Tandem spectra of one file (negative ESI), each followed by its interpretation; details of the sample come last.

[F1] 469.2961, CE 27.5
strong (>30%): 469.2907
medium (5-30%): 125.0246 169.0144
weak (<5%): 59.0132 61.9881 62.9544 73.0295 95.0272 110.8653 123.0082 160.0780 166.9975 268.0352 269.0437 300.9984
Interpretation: Fragments with one fitting formula: 125.0246 C6H5O3-, 73.0295 C3H5O2-. Ranked ion formulas (unconfirmed): C29H41O5- (score 0.33, explains 37%). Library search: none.

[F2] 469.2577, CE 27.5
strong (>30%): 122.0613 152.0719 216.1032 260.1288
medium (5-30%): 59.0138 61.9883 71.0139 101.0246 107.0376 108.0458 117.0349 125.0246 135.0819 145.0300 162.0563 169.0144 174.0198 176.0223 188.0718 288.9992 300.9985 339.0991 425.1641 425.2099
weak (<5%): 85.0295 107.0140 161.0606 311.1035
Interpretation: Fragments with one fitting formula: 152.0719 C8H10NO2-, 135.0819 C9H11O-, 125.0246 C6H5O3-, 122.0613 C7H8NO-, 108.0458 C6H6NO-, 101.0246 C4H5O3-, 71.0139 C3H3O2-, 59.0138 C2H3O2-. Formula: undetermined. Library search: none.

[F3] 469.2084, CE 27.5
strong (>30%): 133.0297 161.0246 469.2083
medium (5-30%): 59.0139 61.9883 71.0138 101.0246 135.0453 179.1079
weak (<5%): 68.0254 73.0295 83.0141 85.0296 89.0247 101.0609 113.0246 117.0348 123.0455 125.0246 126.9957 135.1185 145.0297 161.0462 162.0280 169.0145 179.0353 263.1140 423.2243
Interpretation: Ion C23H33O10-, likely [M-H]- of C23H34O10; structure open.

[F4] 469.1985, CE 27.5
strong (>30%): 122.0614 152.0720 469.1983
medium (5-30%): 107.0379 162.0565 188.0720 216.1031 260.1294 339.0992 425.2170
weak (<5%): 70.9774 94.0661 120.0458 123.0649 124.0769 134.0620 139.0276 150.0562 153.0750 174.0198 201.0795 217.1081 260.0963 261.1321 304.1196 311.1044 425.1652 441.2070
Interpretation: Ion C25H29N2O7-, likely [M-H]- of C25H30N2O7; structure open.

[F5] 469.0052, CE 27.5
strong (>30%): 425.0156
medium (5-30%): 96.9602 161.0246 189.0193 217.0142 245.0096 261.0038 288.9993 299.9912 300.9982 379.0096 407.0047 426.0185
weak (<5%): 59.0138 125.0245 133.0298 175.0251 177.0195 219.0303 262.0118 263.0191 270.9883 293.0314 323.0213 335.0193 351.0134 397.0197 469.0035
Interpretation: Mass differences fit CO2 to 425.0156. Ion C21H9O13-, likely [M-H]- of C21H10O13; structure open.
Ranked candidates for C21H10O13 [M-H]-: Flavogallonic acid, O=C(O)c1cc(O)c(O)c(O)c1-c1c(O)c(O)c2oc(=O)c3cc(O)c(O)c4oc(=O)c1c2c43 21%; Valoneic acid dilactone, O=C(O)c1cc(O)c(O)c(O)c1Oc1cc2c(=O)oc3c(O)c(O)cc4c(=O)oc(c1O)c2c34 9%; O=C(O)c1cc(O)c(OOc2c(O)cc3c(=O)oc4c(O)c(O)cc5c(=O)oc2c3c45)c(O)c1 5%; not listed 65%

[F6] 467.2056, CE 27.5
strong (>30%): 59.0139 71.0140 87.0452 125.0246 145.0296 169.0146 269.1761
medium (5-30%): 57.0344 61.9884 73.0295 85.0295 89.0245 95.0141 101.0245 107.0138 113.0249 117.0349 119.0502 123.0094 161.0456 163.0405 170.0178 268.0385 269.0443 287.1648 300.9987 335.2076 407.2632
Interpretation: Ranked ion formulas (unconfirmed): C20H36O10P- (score 0.66, explains 91%). Assuming C20H36O10P-: fragment formulas: 269.1761 C15H25O4-, 169.0146 C7H5O5-, 145.0296 C9H5O2-, 59.0139 C2H3O2-. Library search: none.

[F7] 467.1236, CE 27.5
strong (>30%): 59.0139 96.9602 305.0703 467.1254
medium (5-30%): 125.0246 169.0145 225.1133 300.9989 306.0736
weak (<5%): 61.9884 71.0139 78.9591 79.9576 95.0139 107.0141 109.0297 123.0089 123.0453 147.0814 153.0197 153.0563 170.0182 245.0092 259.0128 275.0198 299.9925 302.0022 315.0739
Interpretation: Mass differences fit C6H10O5 to 305.0703. Fragments with one fitting formula: 125.0246 C6H5O3-, 59.0139 C2H3O2-. Formula: undetermined. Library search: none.

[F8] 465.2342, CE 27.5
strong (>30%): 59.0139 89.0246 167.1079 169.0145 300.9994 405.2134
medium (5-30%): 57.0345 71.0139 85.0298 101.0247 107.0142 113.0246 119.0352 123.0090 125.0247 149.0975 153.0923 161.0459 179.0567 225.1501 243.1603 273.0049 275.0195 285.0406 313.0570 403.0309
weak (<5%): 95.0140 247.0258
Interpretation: Mass differences fit C2H4O2 to 405.2134. Ion C21H37O11-, likely [M+CH3COO]- of C19H34O9; structure open.

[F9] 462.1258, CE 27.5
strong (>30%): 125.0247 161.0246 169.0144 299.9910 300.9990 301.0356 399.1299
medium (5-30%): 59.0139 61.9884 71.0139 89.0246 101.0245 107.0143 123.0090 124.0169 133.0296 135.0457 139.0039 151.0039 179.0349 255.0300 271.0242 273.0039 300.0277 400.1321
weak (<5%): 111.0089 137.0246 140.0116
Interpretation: Tentative composition C18H24NO13-.

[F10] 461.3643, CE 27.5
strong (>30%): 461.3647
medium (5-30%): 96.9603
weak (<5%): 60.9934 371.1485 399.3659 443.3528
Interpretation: The ion is C29H49O4-.

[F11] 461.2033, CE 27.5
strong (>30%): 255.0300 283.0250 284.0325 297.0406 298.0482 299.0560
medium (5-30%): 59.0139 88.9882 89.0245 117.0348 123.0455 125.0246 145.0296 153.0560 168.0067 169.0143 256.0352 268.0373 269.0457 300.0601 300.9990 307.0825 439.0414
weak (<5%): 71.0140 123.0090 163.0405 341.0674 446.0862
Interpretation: Fragments with one fitting formula: 153.0560 C8H9O3-, 125.0246 C6H5O3-, 123.0455 C7H7O2-, 89.0245 C3H5O3-, 59.0139 C2H3O2-. Commonly read as 89.0245 (lactate), though other structures fit. Formula: undetermined. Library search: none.

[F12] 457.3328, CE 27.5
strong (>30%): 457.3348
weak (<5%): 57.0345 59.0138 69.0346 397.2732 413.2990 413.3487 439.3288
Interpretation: Fragments with one fitting formula: 69.0346 C4H5O-, 59.0138 C2H3O2-, 57.0345 C3H5O-. Formula: undetermined. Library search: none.

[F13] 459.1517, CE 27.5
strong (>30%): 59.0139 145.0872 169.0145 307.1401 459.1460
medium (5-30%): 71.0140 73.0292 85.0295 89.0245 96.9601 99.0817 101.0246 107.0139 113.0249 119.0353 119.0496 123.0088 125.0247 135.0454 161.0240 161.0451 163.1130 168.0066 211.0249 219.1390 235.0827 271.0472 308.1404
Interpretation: Mass differences fit C12H20O10 to 135.0454. Ranked ion formulas (unconfirmed): C20H27O12- (score 0.85, explains 97%). The first would be C20H28O12 as [M-H]-. Assuming C20H27O12-: main product ions: 307.1401 C13H23O8-, 169.0145 C7H5O5-, 163.1130 C11H15O-, 145.0872 C7H13O3-, 125.0247 C6H5O3-, 59.0139 C2H3O2-. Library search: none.

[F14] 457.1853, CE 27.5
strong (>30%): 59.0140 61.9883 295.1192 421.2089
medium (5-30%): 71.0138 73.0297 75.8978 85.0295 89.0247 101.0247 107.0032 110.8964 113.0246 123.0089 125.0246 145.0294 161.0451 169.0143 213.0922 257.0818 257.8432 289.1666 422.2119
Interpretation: Mass differences fit HCl to 421.2089. Fragments with one fitting formula: 125.0246 C6H5O3-, 113.0246 C5H5O3-, 101.0247 C4H5O3-, 89.0247 C3H5O3-, 85.0295 C4H5O2-, 73.0297 C3H5O2-, 71.0138 C3H3O2-, 59.0140 C2H3O2-. Commonly read as 113.0246 (hexuronic acid or hexose fragment), 89.0247 (lactate), though other structures fit. Formula: undetermined. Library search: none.

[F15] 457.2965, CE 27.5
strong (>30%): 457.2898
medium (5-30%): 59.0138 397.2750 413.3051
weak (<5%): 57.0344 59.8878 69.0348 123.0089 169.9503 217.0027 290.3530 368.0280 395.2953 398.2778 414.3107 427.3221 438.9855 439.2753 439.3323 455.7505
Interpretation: Mass differences fit C2H4O2 to 397.2750. Fragments with one fitting formula: 59.0138 C2H3O2-, 57.0344 C3H5O-. Formula: undetermined. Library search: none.

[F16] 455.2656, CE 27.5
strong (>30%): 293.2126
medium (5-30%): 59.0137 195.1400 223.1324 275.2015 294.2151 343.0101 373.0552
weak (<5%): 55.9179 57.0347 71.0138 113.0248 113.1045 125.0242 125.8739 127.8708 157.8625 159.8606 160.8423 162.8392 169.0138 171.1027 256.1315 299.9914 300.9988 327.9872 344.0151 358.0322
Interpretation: Mass differences fit C6H10O5 to 293.2126. Fragments with one fitting formula: 59.0137 C2H3O2-. Ranked ion formulas (unconfirmed): C24H39O8- (score 0.35, explains 35%). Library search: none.

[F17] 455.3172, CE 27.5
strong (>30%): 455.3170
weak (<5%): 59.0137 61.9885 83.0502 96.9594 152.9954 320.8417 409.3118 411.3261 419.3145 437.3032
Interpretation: Mass differences fit CH2O2 to 409.3118. The ion is C29H43O4-.

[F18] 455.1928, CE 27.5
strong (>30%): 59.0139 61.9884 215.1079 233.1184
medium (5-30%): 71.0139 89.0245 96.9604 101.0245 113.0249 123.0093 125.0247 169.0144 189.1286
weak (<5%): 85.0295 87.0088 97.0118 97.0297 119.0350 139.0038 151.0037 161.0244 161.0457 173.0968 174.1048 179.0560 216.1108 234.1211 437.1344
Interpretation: Fragment formulas: 233.1184 C14H17O3-, 215.1079 C14H15O2-, 189.1286 C13H17O-, 169.0144 C7H5O5-, 89.0245 C3H5O3-, 59.0139 C2H3O2-. Tentative composition C22H31O10-.

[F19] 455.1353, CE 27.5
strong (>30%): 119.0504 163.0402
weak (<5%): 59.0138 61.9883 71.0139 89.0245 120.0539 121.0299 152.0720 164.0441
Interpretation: Tentative composition C24H23O9-.

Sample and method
Species named by the depositors: Punica granatum
Instrument: Q Exactive
Title: Reference metabolome of Punica granatum, several tissues, redundant spectra removed
